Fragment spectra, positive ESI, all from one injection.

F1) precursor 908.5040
908.5005 100 C47H74NO16+ precursor
297.1291 15
674.3759 10 C33H56NO13+
709.3834 8 C33H59NO15+•
905.4386 8
181.1027 8
133.1002 8
637.3099 7 C32H47NO12+•
161.1410 6
173.0998 6
423.2577 6 C20H39O9+
215.1246 6
145.1002 6 C11H13+
197.1306 6
150.1014 6
367.1404 6 C21H21NO5+•
691.3920 5
173.1396 5
278.1761 5 C16H24NO3+
900.0008 5
148.1246 5 C11H16+•
195.1153 5 C15H15+
Call: Ion formula probably C47H74NO16+. Confidence 0.65. Retention 249 s.
Candidates for C47H75NO17 [M+H-H2O]+, with the chance of each: Nystatin, CC1C=CC=CCCC=CC=CC=CC=CC(OC2OC(C)C(O)C(N)C2O)CC2OC(O)(CC(O)C(O)CCC(O)CC(O)CC(O)CC(=O)OC(C)C(C)C1O)CC(O)C2C(=O)O (0.15); other (0.85)

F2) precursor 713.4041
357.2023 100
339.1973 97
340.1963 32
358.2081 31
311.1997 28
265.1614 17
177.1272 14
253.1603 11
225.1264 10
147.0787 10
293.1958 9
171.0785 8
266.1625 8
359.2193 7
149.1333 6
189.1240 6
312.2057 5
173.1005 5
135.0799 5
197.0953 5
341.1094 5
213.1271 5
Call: Ion formula probably C44H57O8+. Another ion of the same compound would help confirm this. Some main peaks are unassigned, so the spectrum may be mixed. Retention 252 s.

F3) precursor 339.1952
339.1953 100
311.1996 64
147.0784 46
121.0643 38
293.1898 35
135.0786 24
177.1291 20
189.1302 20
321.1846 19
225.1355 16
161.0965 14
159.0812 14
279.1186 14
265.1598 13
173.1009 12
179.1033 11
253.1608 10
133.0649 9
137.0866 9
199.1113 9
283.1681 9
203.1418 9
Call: Composition C22H27O3+; not identified further. Retention 253 s.

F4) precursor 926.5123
926.5091 100 C47H76NO17+ precursor
908.4979 29 C47H74NO16+ (loss of H2O)
297.1357 28 C18H19NO3+•
909.5109 20 C47H75NO16+•
161.1319 17 C12H17+
691.3849 15 C34H59O14+
131.0854 10 C10H11+
709.4001 9 C34H61O15+
727.4136 9
199.1083 8
209.1335 7
145.1048 7
349.1284 7 C18H21O7+
191.1079 6
135.1201 6
261.1129 6 C15H17O4+
298.1317 6
117.0697 6 C9H9+
209.0847 6
227.1496 6
147.1167 6 C11H15+
169.0995 6
Call: Likely Nystatin, CC1C=CC=CCCC=CC=CC=CC=CC(OC2OC(C)C(O)C(N)C2O)CC2OC(O)(CC(O)C(O)CCC(O)CC(O)CC(O)CC(=O)OC(C)C(C)C1O)CC(O)C2C(=O)O or a close isomer (C47H75NO17, [M+H]+). Confidence 0.80. Retention 253 s.
Candidates for C47H75NO17 [M+H]+, with the chance of each: Nystatin, CC1C=CC=CCCC=CC=CC=CC=CC(OC2OC(C)C(O)C(N)C2O)CC2OC(O)(CC(O)C(O)CCC(O)CC(O)CC(O)CC(=O)OC(C)C(C)C1O)CC(O)C2C(=O)O (0.34); CC1C=CC=CCCC=CC=CC=CC=CC(OC2OC(C)C(O)C(N)C2O)CC(O)C(C(=O)O)C(O)CC(=O)CC(O)C(O)CCC(O)CC(O)CC(O)CC(=O)OC(C)C(C)C1O (0.10); CC(O)C(C)C1OC(=O)CC(O)CC(O)CC(O)CCC(O)C(O)CC2(O)CC(O)C(C(=O)O)C(CC(OC3OC(C)C(O)C(N)C3O)C=CC=CC=CC=CCCC=CC=CC1C)O2 (0.04); CC1C=CC=CCC=CC=CC=CC=CCC(OC2OC(C)C(O)C(N)C2O)CC2OC(O)(CC(O)C(O)CCC(O)CC(O)CC(O)CC(=O)OC(C)C(C)C1O)CC(O)C2C(=O)O (0.04); other (0.48)

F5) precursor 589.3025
589.2997 100 C33H41N4O6+ precursor
464.2177 41 C26H30N3O5+
465.2226 41 C26H31N3O5+•
199.1323 39 C11H19O3+
406.2134 32
133.0879 29
346.1933 23 C24H26O2+•
333.1868 20
586.3961 14
405.2120 14 C20H29N4O5+
466.2278 13
155.0975 9
243.1532 9
211.1231 9 C14H15N2+
349.2086 9 C14H29N4O6+
421.2431 8 C21H33N4O5+
177.1070 8
89.0620 8
103.8937 7
587.2845 7
229.1417 7
570.5389 7
Call: Likely formula C33H40N4O6 ([M+H]+, ion C33H41N4O6+). Class: Tetrapyrroles and derivatives. A better scan would help confirm this. Confidence 0.77. Retention 253 s.
Candidates for C33H40N4O6 [M+H]+, with the chance of each: C=CC1=C(C)C(CC2=NC(=Cc3[nH]c(CC4NC(=O)C(C)=C4CC)c(C)c3CCC(=O)O)C(CCC(=O)O)=C2C)NC1=O (0.27); CCC1=C(C)C(C=c2[nH]c(=Cc3[nH]c(CC4NC(=O)C(C)=C4CC)c(C)c3CCC(=O)O)c(CCC(=O)O)c2C)=NC1=O (0.03); CCC1=C(C)C(=O)N=C1C=c1[nH]c(=Cc2[nH]c(CC3NC(=O)C(CC)=C3C)c(C)c2CCC(=O)O)c(CCC(=O)O)c1C (0.03); other (0.67)

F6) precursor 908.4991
908.4980 100 C47H74NO16+ precursor
709.3900 25 C33H59NO15+•
297.1270 22 C22H17O+
279.1273 18
253.1200 17
193.0856 16 C11H13O3+
223.1074 14
213.1724 13
691.3713 12 C37H55O12+
173.1207 12
199.1448 12
191.1043 12
141.0701 12 C11H9+
333.1327 12 C18H21O6+
239.1799 11 C18H23+
673.3764 11 C34H57O13+
129.0698 10 C10H9+
219.1040 10 C16H13N+•
243.1026 10 C15H15O3+
105.9024 10
175.1451 10
303.1723 10 C22H23O+
Call: Likely formula C47H73NO16 ([M+H]+, ion C47H74NO16+). Confidence 0.75. Retention 253 s.
Candidates, with the chance of each: CC1C=CC=CC=CC=CC=CC=CC=CC(OC2OC(C)C(O)C(N)C2O)CC2OC(O)(CC(O)CC(O)CCCC(O)CC(O)CC(=O)OC(C)C(C)C1O)CC(O)C2C(=O)O as [M+H]+ (0.14); CC1C=CC=CC=CC=CC=CC=CC=CC(OC2OC(C)C(O)C(N)C2O)CC2OC(O)(CC(O)CCCC(O)CC(O)CC(O)CC(=O)OC(C)C(C)C1O)CC(O)C2C(=O)O as [M+H]+ (0.08); CC1C=CC=CC=CC=CC=CC=CC=CC(OC2OC(C)C(O)C(N)C2O)CC2OC(O)(CC(O)CCC(O)CCC(O)CC(O)CC(=O)OC(C)C(C)C1O)CC(O)C2C(=O)O as [M+H]+ (0.06); Nystatin, CC1C=CC=CCCC=CC=CC=CC=CC(OC2OC(C)C(O)C(N)C2O)CC2OC(O)(CC(O)C(O)CCC(O)CC(O)CC(O)CC(=O)OC(C)C(C)C1O)CC(O)C2C(=O)O as [M+H-H2O]+ (0.06); CC1C=CC=CCCC=CC=CC=CC=CC(OC2OC(C)C(O)C(N)C2O)CC2OC(O)(C=CC2C(=O)O)CC(O)C(O)CCC(O)CC(O)CC(O)CC(=O)OC(C)C(C)C1O as [M+H]+ (0.05); other (0.61)

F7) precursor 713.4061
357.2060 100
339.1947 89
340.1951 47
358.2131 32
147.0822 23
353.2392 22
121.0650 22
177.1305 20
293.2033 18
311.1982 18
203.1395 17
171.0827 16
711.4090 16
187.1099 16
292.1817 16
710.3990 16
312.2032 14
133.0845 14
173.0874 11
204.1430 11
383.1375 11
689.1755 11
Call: Composition C44H57O8+; not identified further. A better scan would help confirm this. Retention 253 s.

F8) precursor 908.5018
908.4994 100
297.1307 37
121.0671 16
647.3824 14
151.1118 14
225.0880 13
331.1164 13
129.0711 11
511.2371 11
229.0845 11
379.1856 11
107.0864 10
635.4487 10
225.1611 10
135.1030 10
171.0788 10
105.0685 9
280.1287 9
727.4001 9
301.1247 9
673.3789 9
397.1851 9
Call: Composition C47H74NO16+; not identified further. A better scan would help confirm this. Retention 254 s.

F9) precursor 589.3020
589.3004 100 C33H41N4O6+ precursor
464.2159 67 C26H30N3O5+
465.2248 66 C28H33O6+
421.2381 34
333.1859 32 C23H25O2+
346.1898 31 C22H24N3O+
466.2313 24 C26H32N3O5+
406.2135 18
199.1319 17 C11H19O3+
392.1999 15 C28H26NO+
422.2375 11
133.0849 10
334.1874 10
89.0615 8
285.1559 8 C12H21N4O4+
87.0455 8
80.0559 8
347.1859 7
348.2092 7 C24H28O2+•
300.1376 7 C21H18NO+
120.0807 7 C8H10N+
407.2142 7
Call: Ion formula probably C33H41N4O6+. Class: Tetrapyrroles and derivatives. Confidence 0.60. Retention 254 s.
Candidates for C33H40N4O6 [M+H]+, with the chance of each: C=CC1=C(C)C(CC2=NC(=Cc3[nH]c(CC4NC(=O)C(C)=C4CC)c(C)c3CCC(=O)O)C(CCC(=O)O)=C2C)NC1=O (0.38); CCC1=C(C)C(=O)N=C1C=c1[nH]c(=Cc2[nH]c(CC3NC(=O)C(CC)=C3C)c(C)c2CCC(=O)O)c(CCC(=O)O)c1C (0.06); other (0.56)

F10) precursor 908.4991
908.5046 100 C47H74NO16+ precursor
297.1308 16
709.4047 15 C37H59NO12+•
279.1211 12 C15H19O5+
691.3940 12
195.1166 10 C15H15+
261.1086 10
133.0687 8
215.1047 8
257.1254 8 C12H19NO5+•
233.1176 8 C14H17O3+
321.1345 8
161.1342 7
146.1091 7 C11H14+•
197.0941 7
629.3408 7 C31H51NO12+•
129.0676 7
123.0821 7
123.1159 7 C9H15+
125.0977 7
710.3929 6 C33H60NO15+
207.1013 6 C12H15O3+
Call: Ion formula probably C47H74NO16+. Confidence 0.58. Retention 255 s.

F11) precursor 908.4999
908.4993 100 C47H74NO16+ precursor
297.1357 16 C18H19NO3+•
691.3865 12 C34H59O14+
279.1212 12 C15H19O5+
673.3668 10
728.4131 9 C44H58NO8+
315.1435 8 C15H23O7+
81.0700 8 C6H9+
167.0718 8 C12H9N+•
303.1224 8 C17H19O5+
233.1142 7
129.0719 7
177.0908 7 C11H13O2+
161.1250 7
181.0994 7
173.0967 7 C12H13O+
727.3959 7 C33H61NO16+•
161.0929 6
175.0730 6
195.0750 6
169.0945 6
285.1108 6 C17H17O4+
Call: Composition C47H74NO16+; not identified further. Confidence 1.00. Retention 256 s.
Candidates, with the chance of each: Nystatin, CC1C=CC=CCCC=CC=CC=CC=CC(OC2OC(C)C(O)C(N)C2O)CC2OC(O)(CC(O)C(O)CCC(O)CC(O)CC(O)CC(=O)OC(C)C(C)C1O)CC(O)C2C(=O)O as [M+H-H2O]+ (0.30); CC1C=CC=CC=CC=CC=CC=CC=CC(OC2OC(C)C(O)C(N)C2O)CC2OC(O)(CC(O)CC(O)C(O)CCC(O)CC(O)CC(=O)OC(C)C(C)C1)CC(O)C2C(=O)O as [M+H]+ (0.08); CC1C=CC=CC=CC=CC=CC=CC=CC(OC2OC(C)C(O)C(N)C2O)CC2OC(O)(CC(O)CC(O)C(O)CCC(O)CCCC(=O)OC(C)C(C)C1O)CC(O)C2C(=O)O as [M+H]+ (0.05); CC1C=CC=CC=CC=CC=CC=CC=CC(OC2OC(C)C(O)C(N)C2O)CC2OC(O)(CCC2C(=O)O)CC(O)CC(O)C(O)CCC(O)CC(O)CC(=O)OC(C)C(C)C1O as [M+H]+ (0.04); other (0.53)

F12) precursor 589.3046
589.3019 100 C33H41N4O6+ precursor
465.2213 64
464.2183 57
346.1909 45 C22H24N3O+
466.2346 29
348.2039 26 C19H28N2O4+•
333.1838 25 C23H25O2+
447.2183 20
406.2109 18 C24H28N3O3+
421.2396 15
319.1720 11
347.1970 11
133.0844 10
199.1320 9 C11H19O3+
514.0195 8
367.1762 8 C20H23N4O3+
392.1974 8 C23H26N3O3+
297.1780 8 C10H25N4O6+
464.3784 7
334.1859 7
422.2456 6
512.3313 6
Call: Likely formula C33H40N4O6 ([M+H]+, ion C33H41N4O6+). Class: Tetrapyrroles and derivatives. A better scan would help confirm this. Confidence 0.70. Retention 256 s.

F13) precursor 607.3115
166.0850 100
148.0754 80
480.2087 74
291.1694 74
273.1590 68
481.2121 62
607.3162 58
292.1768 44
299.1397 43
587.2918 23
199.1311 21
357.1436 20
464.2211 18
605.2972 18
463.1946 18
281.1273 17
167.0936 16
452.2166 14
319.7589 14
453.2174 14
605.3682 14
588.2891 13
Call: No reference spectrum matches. No confident formula. Retention 257 s.

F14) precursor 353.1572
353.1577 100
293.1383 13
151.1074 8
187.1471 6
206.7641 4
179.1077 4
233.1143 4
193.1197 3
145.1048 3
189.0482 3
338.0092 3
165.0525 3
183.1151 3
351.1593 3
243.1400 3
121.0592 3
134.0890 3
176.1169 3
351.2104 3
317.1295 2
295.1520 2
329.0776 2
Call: Ion formula probably C16H26NaO7+. Retention 257 s.

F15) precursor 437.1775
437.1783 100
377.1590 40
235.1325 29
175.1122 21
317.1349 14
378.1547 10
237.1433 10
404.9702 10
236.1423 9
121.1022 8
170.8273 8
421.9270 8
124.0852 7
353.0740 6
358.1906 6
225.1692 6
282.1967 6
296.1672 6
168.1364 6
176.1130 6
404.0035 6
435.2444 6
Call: Ion formula probably C20H30NaO9+. Retention 258 s.

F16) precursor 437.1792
437.1784 100
377.1567 19 C18H26NaO7+ (loss of C2H4O2)
235.1337 11 C14H19O3+
175.1112 9 C12H15O+
317.1395 4 C18H21O5+
157.0989 3
143.1062 3 C8H15O2+
320.2666 3
133.1037 3
145.1000 3 C11H13+
236.1350 3
169.0781 3
222.9848 3 C7H4NaO7+
375.2095 3
387.1304 3
95.0844 3 C7H11+
144.0927 3 C11H12+•
319.1468 3
363.2261 2
121.1061 2
167.0352 2
343.0163 2
Call: Ion formula probably C20H30NaO9+. Confidence 0.58. Retention 258 s.

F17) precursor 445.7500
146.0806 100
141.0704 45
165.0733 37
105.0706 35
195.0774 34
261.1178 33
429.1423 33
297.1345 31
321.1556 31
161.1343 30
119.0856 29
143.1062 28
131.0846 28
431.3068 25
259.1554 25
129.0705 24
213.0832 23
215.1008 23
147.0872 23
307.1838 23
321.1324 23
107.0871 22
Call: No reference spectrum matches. No confident formula. Fragments with one fitting formula: 146.0806 C6H12NO3+, 141.0704 C11H9+, 131.0846 C10H11+, 129.0705 C10H9+, 119.0856 C9H11+, 105.0706 C8H9+. Retention 258 s.

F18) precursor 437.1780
437.1775 100 C20H30NaO9+ precursor
377.1604 24 C20H25O7+ (loss of H5NaO2)
235.1324 18 C14H19O3+
317.1415 10
175.1095 9 C10H16NaO+
236.1389 8
433.1859 5
129.0698 5 C10H9+
359.1708 5 C17H27O8+ (loss of C3H3NaO)
415.1847 5
119.0858 4 C9H11+
353.9823 4
80.9499 3
416.1914 3
136.9918 3
378.1555 3
417.2129 3
422.7909 3
279.1752 2
390.0235 2
399.9893 2
155.1120 2
Call: Ion formula probably C20H30NaO9+. Confidence 0.83. Retention 259 s.

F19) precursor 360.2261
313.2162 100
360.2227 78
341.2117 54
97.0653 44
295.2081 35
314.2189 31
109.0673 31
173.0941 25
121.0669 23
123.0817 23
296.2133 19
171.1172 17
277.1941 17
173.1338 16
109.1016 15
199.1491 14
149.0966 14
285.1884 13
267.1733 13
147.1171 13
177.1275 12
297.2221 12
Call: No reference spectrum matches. No confident formula. Fragments with one fitting formula: 149.0966 C10H13O+, 147.1171 C11H15+, 109.1016 C8H13+, 97.0653 C6H9O+. Retention 259 s.

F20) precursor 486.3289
143.1072 100 C8H15O2+
469.3042 28
486.3250 26 C22H48NO10+ precursor
433.1905 15
266.0869 10 C9H16NO8+
430.3299 8
144.1078 8
434.1807 8
361.6989 7
412.3212 7
83.0472 7
125.0885 7
319.2188 6
164.0931 6
184.0798 6
467.2768 6
447.7923 5
464.2405 5
273.2058 5
341.2323 5 C19H33O5+
397.1674 5
213.1535 5
Call: Likely formula C22H44O10 ([M+NH4]+, ion C22H48NO10+). A better scan would help confirm this. Confidence 0.78. Retention 259 s.
Candidates for C22H44O10 [M+NH4]+, with the chance of each: CCCCCC(=O)OCCOCCOCCOCCOCCOCCOCCOCCO (0.32); other (0.68)

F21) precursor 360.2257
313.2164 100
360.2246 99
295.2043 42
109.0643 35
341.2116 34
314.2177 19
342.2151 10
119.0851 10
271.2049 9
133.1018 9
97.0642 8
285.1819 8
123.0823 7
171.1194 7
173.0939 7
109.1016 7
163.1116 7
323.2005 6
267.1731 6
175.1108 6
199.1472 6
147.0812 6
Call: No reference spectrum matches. No confident formula. Fragments with one fitting formula: 119.0851 C9H11+, 109.1016 C8H13+. Retention 260 s.

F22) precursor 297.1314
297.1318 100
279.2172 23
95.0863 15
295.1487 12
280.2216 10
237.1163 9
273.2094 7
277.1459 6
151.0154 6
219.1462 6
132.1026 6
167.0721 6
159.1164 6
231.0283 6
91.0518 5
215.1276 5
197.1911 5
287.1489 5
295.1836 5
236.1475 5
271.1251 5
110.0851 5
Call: Composition C13H22NaO6+; not identified further. A better scan would help confirm this. Retention 260 s.

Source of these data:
Organism or sample type: Homo sapiens
Mass spectrometer: maXis impact HD
Study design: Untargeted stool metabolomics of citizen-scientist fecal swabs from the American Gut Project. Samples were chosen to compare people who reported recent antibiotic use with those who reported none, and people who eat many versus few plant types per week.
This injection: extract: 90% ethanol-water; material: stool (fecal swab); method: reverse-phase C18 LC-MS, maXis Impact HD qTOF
Title: American Gut Phase 1 - Metabolomics
